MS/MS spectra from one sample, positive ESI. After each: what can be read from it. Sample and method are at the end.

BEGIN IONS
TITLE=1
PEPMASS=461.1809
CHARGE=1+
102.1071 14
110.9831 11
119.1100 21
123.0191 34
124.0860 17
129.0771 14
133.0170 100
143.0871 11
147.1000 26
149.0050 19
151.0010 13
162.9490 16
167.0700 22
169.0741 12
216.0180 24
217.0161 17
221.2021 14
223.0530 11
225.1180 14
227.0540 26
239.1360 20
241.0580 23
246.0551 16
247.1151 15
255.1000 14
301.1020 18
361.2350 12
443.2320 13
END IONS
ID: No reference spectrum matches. No confident formula. RT 9.8 min.

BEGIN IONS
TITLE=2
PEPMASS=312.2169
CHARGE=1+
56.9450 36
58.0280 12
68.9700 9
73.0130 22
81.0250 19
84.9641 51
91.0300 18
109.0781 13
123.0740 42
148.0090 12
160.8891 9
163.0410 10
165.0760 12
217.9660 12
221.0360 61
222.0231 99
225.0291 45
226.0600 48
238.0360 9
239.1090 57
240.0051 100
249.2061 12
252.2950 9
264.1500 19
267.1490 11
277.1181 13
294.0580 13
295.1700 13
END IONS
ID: Ion formula probably C17H30NO4+. A better scan would help confirm this. Much of the strong signal is not assigned to this ion. RT 9.8 min.

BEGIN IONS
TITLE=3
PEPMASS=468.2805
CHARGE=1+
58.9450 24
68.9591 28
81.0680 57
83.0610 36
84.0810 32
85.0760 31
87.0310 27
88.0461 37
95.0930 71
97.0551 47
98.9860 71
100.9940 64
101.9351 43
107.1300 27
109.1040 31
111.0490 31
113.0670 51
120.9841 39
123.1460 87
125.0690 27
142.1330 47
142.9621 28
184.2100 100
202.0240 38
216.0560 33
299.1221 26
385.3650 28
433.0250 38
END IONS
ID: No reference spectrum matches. No confident formula. RT 9.8 min.

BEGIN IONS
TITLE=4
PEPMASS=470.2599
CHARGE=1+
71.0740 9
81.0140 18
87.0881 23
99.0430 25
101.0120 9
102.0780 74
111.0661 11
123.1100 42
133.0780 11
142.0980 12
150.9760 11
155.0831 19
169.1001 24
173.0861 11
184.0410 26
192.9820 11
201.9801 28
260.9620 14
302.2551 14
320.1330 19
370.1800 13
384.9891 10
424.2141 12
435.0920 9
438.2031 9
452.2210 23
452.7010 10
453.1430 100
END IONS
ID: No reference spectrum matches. No confident formula. RT 9.8 min.

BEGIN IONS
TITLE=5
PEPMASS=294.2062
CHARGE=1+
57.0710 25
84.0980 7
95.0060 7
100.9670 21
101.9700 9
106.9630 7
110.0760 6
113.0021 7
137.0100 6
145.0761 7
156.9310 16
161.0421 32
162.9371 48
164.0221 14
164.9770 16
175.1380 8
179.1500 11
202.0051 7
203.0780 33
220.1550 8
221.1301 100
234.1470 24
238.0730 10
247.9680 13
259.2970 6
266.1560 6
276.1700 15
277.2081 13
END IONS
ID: Ion formula probably C17H28NO3+. Much of the strong signal is not assigned to this ion. RT 9.8 min.

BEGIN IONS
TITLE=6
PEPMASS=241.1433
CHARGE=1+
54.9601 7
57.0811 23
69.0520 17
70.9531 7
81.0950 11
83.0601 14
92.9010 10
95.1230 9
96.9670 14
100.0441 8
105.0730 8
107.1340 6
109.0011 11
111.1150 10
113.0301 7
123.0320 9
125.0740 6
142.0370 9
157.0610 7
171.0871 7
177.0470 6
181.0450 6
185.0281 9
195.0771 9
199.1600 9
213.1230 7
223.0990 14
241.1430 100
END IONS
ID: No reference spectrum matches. No confident formula. RT 9.8 min.

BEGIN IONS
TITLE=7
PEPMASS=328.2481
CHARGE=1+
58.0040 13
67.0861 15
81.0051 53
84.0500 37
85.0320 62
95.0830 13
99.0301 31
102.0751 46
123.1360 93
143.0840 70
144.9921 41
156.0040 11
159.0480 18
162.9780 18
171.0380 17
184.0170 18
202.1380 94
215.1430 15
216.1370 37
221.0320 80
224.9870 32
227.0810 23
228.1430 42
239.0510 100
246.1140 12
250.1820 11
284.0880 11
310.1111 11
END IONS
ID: Ion formula probably C18H34NO4+. Much of the strong signal is not assigned to this ion. RT 9.8 min.

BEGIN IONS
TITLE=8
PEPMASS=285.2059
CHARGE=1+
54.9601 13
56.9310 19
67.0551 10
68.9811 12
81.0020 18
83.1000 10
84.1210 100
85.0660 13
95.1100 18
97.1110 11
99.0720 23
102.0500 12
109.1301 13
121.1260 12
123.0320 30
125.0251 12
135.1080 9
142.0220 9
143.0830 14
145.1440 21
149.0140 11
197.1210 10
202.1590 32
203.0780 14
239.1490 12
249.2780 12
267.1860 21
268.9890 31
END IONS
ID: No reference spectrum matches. No confident formula. RT 9.9 min.

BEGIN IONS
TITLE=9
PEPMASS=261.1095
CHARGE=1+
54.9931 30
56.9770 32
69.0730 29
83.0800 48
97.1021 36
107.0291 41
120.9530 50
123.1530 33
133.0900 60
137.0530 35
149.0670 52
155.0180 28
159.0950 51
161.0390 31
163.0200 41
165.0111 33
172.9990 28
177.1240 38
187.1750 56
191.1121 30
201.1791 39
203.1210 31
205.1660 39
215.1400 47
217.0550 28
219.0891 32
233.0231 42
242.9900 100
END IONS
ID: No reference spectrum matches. No confident formula. RT 9.9 min.

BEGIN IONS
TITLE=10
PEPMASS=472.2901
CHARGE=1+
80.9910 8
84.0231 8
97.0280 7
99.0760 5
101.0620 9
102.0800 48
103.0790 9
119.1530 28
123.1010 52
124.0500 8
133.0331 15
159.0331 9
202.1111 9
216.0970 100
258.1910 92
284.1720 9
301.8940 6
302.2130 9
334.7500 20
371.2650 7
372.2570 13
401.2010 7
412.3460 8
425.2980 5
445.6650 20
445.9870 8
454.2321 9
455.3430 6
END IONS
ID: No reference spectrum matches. No confident formula. RT 9.9 min.

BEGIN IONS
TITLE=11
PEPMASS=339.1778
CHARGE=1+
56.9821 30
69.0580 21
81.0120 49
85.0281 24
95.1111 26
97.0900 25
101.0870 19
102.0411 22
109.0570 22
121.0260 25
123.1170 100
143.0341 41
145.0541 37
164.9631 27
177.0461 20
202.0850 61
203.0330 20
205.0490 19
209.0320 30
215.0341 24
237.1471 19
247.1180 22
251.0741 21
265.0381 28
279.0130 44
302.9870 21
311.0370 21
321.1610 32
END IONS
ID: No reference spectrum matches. No confident formula. RT 9.9 min.

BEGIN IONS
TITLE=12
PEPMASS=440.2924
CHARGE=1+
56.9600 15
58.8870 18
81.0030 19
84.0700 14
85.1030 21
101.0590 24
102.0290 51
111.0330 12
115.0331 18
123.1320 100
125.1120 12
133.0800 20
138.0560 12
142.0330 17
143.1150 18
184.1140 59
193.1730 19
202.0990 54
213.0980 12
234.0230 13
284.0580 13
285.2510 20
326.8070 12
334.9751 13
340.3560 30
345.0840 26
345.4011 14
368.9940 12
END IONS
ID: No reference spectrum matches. No confident formula. RT 9.9 min.

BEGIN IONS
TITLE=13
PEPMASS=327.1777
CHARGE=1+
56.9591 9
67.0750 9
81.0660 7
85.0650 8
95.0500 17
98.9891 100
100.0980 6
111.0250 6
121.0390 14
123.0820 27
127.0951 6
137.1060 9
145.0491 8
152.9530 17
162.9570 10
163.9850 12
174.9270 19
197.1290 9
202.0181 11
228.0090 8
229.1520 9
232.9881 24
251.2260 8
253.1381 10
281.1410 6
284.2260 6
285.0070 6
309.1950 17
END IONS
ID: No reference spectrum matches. No confident formula. RT 9.9 min.

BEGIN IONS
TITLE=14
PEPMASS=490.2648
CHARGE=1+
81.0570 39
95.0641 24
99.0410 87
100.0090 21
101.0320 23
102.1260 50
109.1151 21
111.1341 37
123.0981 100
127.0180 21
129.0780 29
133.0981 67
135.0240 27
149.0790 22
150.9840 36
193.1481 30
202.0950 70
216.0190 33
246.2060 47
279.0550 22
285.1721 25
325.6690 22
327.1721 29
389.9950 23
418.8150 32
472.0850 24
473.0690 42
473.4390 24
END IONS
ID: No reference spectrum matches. No confident formula. RT 9.9 min.

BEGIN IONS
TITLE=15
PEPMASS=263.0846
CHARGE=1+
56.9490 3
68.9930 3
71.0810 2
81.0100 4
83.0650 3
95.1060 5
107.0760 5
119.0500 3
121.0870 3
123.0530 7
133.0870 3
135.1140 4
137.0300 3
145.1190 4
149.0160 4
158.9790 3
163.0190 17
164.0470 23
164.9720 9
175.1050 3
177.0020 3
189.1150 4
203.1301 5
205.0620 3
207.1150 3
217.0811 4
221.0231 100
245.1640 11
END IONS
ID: Composition C13H15N2O2S+; not identified further. A better scan would help confirm this. Much of the strong signal is not assigned to this ion. RT 9.9 min.

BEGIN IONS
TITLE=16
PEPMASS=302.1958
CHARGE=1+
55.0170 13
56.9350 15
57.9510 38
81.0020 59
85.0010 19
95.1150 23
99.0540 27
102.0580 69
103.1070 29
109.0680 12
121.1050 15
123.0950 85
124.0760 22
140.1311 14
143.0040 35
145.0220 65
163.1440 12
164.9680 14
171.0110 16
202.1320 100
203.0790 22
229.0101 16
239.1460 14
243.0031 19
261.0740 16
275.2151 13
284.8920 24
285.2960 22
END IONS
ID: Ion formula probably C15H28NO5+. A better scan would help confirm this. Much of the strong signal is not assigned to this ion. RT 9.9 min.

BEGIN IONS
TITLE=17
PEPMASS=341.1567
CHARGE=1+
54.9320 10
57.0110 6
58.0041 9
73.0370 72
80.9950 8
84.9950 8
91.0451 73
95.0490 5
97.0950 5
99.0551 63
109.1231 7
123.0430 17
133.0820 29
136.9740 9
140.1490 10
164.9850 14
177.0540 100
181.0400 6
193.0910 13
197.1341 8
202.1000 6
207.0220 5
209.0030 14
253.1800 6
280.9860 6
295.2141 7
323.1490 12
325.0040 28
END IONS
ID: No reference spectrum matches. No confident formula. RT 9.9 min.

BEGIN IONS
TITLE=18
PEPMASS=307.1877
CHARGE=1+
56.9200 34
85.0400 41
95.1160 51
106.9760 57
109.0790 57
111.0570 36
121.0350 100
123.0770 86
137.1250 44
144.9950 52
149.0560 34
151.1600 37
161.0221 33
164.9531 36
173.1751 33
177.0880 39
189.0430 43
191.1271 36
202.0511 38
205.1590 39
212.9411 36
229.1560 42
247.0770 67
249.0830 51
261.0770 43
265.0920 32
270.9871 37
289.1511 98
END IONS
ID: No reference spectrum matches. No confident formula. RT 9.9 min.

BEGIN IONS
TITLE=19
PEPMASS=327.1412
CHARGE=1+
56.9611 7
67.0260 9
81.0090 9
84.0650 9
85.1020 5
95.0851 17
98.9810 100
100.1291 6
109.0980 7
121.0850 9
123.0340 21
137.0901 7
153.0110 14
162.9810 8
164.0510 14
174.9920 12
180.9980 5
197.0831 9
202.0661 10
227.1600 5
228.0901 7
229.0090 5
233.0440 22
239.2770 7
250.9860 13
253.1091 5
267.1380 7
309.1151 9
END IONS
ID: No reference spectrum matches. No confident formula. RT 9.9 min.

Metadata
Sample origin: Homo sapiens
MS platform: Orbitrap Eclipse
Method: MS/MS in quadrupole linear ion trap
Material: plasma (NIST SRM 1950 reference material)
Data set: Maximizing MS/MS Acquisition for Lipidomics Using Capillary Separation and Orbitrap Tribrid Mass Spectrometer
Keywords: lipidomics, nanoLC, tribrid instrument
